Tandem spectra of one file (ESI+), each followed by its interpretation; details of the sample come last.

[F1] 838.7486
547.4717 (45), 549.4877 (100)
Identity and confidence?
Likely formula C51H96O7 ([M+NH4]+, ion C51H100NO7+). Likely class: Glycerolipids.
Peak formulas, by exact mass: m/z 549.4877 C35H65O4+

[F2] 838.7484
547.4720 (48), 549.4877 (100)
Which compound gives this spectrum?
Likely formula C51H96O7 ([M+NH4]+, ion C51H100NO7+).
Peak formulas, by exact mass: m/z 549.4877 C35H65O4+

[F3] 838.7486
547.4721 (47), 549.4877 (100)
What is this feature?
Likely formula C51H96O7 ([M+NH4]+, ion C51H100NO7+). Likely class: Glycerolipids.
Peak formulas, by exact mass: m/z 549.4877 C35H65O4+

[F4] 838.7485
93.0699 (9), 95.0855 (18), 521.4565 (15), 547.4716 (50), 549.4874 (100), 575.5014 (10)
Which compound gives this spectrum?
Likely formula C51H96O7 ([M+NH4]+, ion C51H100NO7+). Likely class: Glycerolipids.
Peak formulas, by exact mass: m/z 93.0699 C7H9+; m/z 95.0855 C7H11+; m/z 521.4565 C33H61O4+; m/z 549.4874 C35H65O4+

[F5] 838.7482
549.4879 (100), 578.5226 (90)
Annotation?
Likely formula C51H96O7 ([M+NH4]+, ion C51H100NO7+). Likely class: Glycerolipids. A better scan would help confirm this.
Peak formulas, by exact mass: m/z 549.4879 C35H65O4+

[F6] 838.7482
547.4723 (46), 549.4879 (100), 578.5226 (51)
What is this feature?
Likely formula C51H96O7 ([M+NH4]+, ion C51H100NO7+). Likely class: Glycerolipids. A better scan would help confirm this.
Peak formulas, by exact mass: m/z 549.4879 C35H65O4+

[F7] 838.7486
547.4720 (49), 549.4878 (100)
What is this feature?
Likely formula C51H96O7 ([M+NH4]+, ion C51H100NO7+). Likely class: Glycerolipids.
Peak formulas, by exact mass: m/z 549.4878 C35H65O4+

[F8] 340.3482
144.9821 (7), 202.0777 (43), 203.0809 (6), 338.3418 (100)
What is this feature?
Best ion formula, uncertain: C22H44NO+. What was isolated is the M+2 isotope of that ion.

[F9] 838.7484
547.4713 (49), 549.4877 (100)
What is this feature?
Likely formula C51H96O7 ([M+NH4]+, ion C51H100NO7+). Likely class: Glycerolipids.
Peak formulas, by exact mass: m/z 549.4877 C35H65O4+

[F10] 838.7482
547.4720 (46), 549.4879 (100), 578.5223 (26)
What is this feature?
Likely formula C51H96O7 ([M+NH4]+, ion C51H100NO7+). Likely class: Glycerolipids. A better scan would help confirm this.
Peak formulas, by exact mass: m/z 549.4879 C35H65O4+

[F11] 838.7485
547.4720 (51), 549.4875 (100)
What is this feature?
Likely formula C51H96O7 ([M+NH4]+, ion C51H100NO7+). Likely class: Glycerolipids.
Peak formulas, by exact mass: m/z 549.4875 C35H65O4+

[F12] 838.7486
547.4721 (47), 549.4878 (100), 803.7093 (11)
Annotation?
Likely formula C51H96O7 ([M+NH4]+, ion C51H100NO7+). Likely class: Glycerolipids.
Peak formulas, by exact mass: m/z 549.4878 C35H65O4+

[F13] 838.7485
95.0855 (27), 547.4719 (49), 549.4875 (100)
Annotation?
Likely formula C51H96O7 ([M+NH4]+, ion C51H100NO7+). Likely class: Glycerolipids.
Peak formulas, by exact mass: m/z 95.0855 C7H11+; m/z 549.4875 C35H65O4+

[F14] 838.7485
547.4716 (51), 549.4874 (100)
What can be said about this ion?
Likely formula C51H96O7 ([M+NH4]+, ion C51H100NO7+). Likely class: Glycerolipids.
Peak formulas, by exact mass: m/z 549.4874 C35H65O4+

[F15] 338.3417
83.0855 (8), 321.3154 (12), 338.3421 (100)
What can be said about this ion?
Composition C22H44NO+; not identified further. Likely class: Fatty Acyls. A better scan would help confirm this.
Peak formulas, by exact mass: m/z 83.0855 C6H11+; m/z 321.3154 C22H41O+ (NH3 lost); m/z 338.3421 C22H44NO+ precursor
